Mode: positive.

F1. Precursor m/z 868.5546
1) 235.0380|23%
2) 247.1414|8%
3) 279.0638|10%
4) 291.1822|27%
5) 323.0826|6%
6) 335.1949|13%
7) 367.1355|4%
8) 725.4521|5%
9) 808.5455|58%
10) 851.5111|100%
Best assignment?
Tentative composition C43H82NO16+. A better scan would help confirm this. It comes off at 14.9 min.

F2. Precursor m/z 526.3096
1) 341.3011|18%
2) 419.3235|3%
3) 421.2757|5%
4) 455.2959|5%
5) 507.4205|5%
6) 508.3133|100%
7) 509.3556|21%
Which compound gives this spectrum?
Tentative composition C24H49NO9P+. A better scan would help confirm this. Some main peaks are unassigned, so the spectrum may be mixed. It comes off at 14.9 min.

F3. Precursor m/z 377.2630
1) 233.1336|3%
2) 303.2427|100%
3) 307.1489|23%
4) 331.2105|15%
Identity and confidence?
Tentative composition C21H38NaO4+. A better scan would help confirm this. Some main peaks are unassigned, so the spectrum may be mixed. It comes off at 15.0 min.

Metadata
Sample origin: Homo sapiens
Mass spectrometer: LTQ Orbitrap Velos
Preparation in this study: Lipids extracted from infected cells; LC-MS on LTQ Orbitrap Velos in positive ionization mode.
Run details: time: 12 h post-infection; method: lipidomics, positive ionization, LTQ Orbitrap Velos; dose: MOI 5; treatment: icSARS-CoV infection; strain: 2B4; material: cells
Title: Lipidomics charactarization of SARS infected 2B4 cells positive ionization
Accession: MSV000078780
